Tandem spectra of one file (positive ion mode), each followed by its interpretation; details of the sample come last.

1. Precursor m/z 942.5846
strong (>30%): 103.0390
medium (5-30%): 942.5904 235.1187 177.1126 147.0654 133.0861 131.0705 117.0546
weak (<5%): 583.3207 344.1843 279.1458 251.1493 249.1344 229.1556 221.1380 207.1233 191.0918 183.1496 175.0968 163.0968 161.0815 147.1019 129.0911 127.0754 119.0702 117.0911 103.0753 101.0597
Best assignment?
Low-mass fragments fit 147.0654 C6H11O4+, 131.0705 C6H11O3+, 117.0546 C5H9O3+, 103.0390 C4H7O3+. RT = 383 s

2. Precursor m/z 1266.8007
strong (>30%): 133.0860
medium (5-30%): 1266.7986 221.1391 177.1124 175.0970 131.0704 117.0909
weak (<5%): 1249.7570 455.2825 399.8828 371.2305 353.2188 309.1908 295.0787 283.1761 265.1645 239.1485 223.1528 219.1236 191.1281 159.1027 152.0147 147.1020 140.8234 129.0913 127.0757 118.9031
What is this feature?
Low-mass fragments fit 131.0704 C6H11O3+, 117.0909 C6H13O2+. RT = 385 s

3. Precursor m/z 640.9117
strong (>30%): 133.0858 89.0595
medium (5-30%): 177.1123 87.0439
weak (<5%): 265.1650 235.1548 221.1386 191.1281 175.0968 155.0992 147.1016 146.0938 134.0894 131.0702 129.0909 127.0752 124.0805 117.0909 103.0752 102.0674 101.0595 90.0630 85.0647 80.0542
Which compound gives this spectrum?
Low-mass fragments fit 89.0595 C4H9O2+, 87.0439 C4H7O2+. Often a marker: 89.0595 (polyethylene glycol unit); isomers are possible. RT = 397 s

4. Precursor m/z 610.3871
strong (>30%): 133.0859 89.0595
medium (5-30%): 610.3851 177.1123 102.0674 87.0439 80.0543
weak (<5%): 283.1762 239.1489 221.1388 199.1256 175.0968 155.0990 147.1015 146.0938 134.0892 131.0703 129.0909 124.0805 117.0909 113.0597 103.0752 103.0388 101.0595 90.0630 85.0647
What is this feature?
Ranked ion formulas (unconfirmed): C33H57NO7P+ (score 0.72, explains 86%). If right, neutral C33H56NO7P, [M+H]+. If C33H57NO7P+: peaks explained: 101.0595 C5H9O2+, 87.0439 C4H7O2+. RT = 400 s

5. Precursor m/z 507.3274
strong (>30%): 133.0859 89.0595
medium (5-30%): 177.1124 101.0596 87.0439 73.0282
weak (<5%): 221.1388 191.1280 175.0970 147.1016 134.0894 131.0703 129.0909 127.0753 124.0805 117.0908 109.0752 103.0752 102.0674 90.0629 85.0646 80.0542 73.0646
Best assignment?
Low-mass fragments fit 101.0596 C5H9O2+, 89.0595 C4H9O2+, 87.0439 C4H7O2+, 73.0282 C3H5O2+. Often a marker: 89.0595 (polyethylene glycol unit); isomers are possible. Ranked ion formulas (unconfirmed): C24H47N2O9+ (score 0.15, explains 89%). RT = 401 s

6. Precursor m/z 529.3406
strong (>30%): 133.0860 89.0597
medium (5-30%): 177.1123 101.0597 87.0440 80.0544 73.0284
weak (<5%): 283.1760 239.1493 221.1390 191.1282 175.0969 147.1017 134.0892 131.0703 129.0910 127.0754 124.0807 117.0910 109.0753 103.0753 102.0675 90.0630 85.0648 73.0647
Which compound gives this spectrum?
Low-mass fragments fit 101.0597 C5H9O2+, 89.0597 C4H9O2+, 87.0440 C4H7O2+, 73.0284 C3H5O2+. Often a marker: 89.0597 (polyethylene glycol unit); isomers are possible. RT = 408 s

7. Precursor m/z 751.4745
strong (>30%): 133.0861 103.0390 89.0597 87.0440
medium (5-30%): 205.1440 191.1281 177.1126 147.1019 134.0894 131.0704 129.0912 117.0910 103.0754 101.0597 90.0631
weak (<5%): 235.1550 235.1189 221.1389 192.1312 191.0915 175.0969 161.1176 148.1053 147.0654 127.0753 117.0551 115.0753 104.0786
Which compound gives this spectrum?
Low-mass fragments fit 147.1019 C7H15O3+, 131.0704 C6H11O3+, 129.0912 C7H13O2+, 117.0910 C6H13O2+, 103.0754 C5H11O2+, 103.0390 C4H7O3+, 101.0597 C5H9O2+, 89.0597 C4H9O2+, 87.0440 C4H7O2+. Often a marker: 89.0597 (polyethylene glycol unit); isomers are possible. Ranked ion formulas (unconfirmed): C40H67N2O11+ (score 0.24, explains 91%). RT = 430 s

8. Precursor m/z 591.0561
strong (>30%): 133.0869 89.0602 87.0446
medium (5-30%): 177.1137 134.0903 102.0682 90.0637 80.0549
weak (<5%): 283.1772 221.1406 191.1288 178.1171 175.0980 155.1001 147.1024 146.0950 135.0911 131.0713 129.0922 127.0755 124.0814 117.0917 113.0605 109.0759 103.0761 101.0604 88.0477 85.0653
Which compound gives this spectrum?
Low-mass fragments fit 89.0602 C4H9O2+, 87.0446 C4H7O2+. Often a marker: 89.0602 (polyethylene glycol unit); isomers are possible. RT = 433 s

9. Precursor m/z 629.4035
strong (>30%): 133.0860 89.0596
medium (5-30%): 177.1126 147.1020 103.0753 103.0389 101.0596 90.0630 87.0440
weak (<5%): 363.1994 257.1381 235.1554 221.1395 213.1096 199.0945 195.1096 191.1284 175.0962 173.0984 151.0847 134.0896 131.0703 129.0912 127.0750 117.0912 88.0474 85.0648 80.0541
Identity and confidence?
Low-mass fragments fit 147.1020 C7H15O3+, 103.0753 C5H11O2+, 103.0389 C4H7O3+, 101.0596 C5H9O2+, 89.0596 C4H9O2+, 87.0440 C4H7O2+. Often a marker: 89.0596 (polyethylene glycol unit); isomers are possible. Ranked ion formulas (unconfirmed): C35H58NaO8+ (score 0.35, explains 81%). RT = 452 s

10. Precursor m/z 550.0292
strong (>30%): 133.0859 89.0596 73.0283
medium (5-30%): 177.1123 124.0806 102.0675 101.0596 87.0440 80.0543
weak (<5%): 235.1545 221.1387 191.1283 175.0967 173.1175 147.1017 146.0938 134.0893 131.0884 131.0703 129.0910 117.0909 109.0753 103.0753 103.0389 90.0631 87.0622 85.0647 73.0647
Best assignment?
Low-mass fragments fit 101.0596 C5H9O2+, 89.0596 C4H9O2+, 87.0440 C4H7O2+, 73.0283 C3H5O2+. Often a marker: 89.0596 (polyethylene glycol unit); isomers are possible. Ranked ion formulas (unconfirmed): C16H17NNaO19+ (score 0.26, explains 83%). RT = 458 s

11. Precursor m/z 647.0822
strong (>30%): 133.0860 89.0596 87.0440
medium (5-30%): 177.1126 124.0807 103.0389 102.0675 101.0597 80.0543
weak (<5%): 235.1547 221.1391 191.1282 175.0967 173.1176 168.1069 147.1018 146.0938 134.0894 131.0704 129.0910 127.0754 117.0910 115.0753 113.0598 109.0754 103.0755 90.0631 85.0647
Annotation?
Low-mass fragments fit 103.0389 C4H7O3+, 101.0597 C5H9O2+, 89.0596 C4H9O2+, 87.0440 C4H7O2+. Often a marker: 89.0596 (polyethylene glycol unit); isomers are possible. RT = 465 s

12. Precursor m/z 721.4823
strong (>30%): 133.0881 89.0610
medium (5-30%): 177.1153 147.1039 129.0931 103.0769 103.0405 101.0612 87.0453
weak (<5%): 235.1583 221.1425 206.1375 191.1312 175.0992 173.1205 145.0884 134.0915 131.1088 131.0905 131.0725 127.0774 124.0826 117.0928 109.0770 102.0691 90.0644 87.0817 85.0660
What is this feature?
Ion formula probably C35H66N6NaO8+. Another ion of the same compound would help confirm this. RT = 470 s

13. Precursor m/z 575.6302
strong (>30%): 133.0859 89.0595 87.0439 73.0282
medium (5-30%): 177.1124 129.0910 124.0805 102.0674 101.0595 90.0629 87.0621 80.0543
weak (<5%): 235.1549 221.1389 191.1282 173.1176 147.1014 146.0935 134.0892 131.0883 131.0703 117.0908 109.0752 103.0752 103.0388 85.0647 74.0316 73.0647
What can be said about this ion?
Low-mass fragments fit 129.0910 C7H13O2+, 101.0595 C5H9O2+, 89.0595 C4H9O2+, 87.0439 C4H7O2+, 73.0282 C3H5O2+. Often a marker: 89.0595 (polyethylene glycol unit); isomers are possible. RT = 473 s

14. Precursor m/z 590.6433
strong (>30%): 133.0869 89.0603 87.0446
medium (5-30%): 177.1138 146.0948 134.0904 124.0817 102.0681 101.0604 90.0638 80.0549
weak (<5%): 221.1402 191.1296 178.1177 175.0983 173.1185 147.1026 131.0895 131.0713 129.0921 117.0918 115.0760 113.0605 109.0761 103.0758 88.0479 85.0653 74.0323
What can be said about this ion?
Low-mass fragments fit 101.0604 C5H9O2+, 89.0603 C4H9O2+, 87.0446 C4H7O2+. Often a marker: 89.0603 (polyethylene glycol unit); isomers are possible. RT = 484 s

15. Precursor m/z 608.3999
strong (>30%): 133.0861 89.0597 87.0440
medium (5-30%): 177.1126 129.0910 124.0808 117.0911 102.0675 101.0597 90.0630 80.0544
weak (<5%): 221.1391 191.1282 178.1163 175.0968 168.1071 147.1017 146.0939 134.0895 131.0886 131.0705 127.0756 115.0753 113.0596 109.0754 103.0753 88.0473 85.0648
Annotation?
Low-mass fragments fit 129.0910 C7H13O2+, 117.0911 C6H13O2+, 101.0597 C5H9O2+, 89.0597 C4H9O2+, 87.0440 C4H7O2+. Often a marker: 89.0597 (polyethylene glycol unit); isomers are possible. Ranked ion formulas (unconfirmed): C28H59NNaO11+ (score 0.08, explains 78%). RT = 484 s

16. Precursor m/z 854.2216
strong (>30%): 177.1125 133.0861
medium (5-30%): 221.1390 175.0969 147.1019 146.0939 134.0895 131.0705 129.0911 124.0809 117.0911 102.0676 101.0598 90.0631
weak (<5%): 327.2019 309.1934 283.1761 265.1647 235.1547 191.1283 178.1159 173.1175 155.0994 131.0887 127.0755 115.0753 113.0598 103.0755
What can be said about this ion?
Low-mass fragments fit 147.1019 C7H15O3+, 131.0705 C6H11O3+, 129.0911 C7H13O2+, 117.0911 C6H13O2+, 101.0598 C5H9O2+. RT = 485 s

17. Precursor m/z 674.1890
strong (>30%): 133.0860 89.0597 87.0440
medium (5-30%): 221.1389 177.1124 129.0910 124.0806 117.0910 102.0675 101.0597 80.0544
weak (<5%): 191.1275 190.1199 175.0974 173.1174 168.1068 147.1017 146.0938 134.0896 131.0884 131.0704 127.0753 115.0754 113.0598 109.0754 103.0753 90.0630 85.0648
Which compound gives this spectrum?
Low-mass fragments fit 129.0910 C7H13O2+, 117.0910 C6H13O2+, 101.0597 C5H9O2+, 89.0597 C4H9O2+, 87.0440 C4H7O2+. Often a marker: 89.0597 (polyethylene glycol unit); isomers are possible. RT = 487 s

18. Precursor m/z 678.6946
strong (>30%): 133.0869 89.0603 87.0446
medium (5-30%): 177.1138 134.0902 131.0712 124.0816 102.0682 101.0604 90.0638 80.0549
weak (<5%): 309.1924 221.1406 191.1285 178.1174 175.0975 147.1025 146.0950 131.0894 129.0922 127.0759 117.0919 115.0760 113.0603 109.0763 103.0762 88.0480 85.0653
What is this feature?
Low-mass fragments fit 101.0604 C5H9O2+, 89.0603 C4H9O2+, 87.0446 C4H7O2+. Often a marker: 89.0603 (polyethylene glycol unit); isomers are possible. RT = 487 s

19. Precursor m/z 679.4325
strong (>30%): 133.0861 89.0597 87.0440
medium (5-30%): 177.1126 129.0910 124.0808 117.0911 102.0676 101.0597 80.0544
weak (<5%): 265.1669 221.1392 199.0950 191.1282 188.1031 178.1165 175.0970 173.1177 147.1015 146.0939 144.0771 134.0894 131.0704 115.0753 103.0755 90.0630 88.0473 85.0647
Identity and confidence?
Low-mass fragments fit 129.0910 C7H13O2+, 117.0911 C6H13O2+, 101.0597 C5H9O2+, 89.0597 C4H9O2+, 87.0440 C4H7O2+. Often a marker: 89.0597 (polyethylene glycol unit); isomers are possible. RT = 487 s

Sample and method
Species: Escherichia coli
Instrument: Orbitrap ID-X
Study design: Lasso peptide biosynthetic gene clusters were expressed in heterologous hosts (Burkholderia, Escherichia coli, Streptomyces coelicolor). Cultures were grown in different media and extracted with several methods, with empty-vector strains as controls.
Medium: M20
Extract: XAD resin
Method: Orbitrap ID-X LC-MS/MS
Data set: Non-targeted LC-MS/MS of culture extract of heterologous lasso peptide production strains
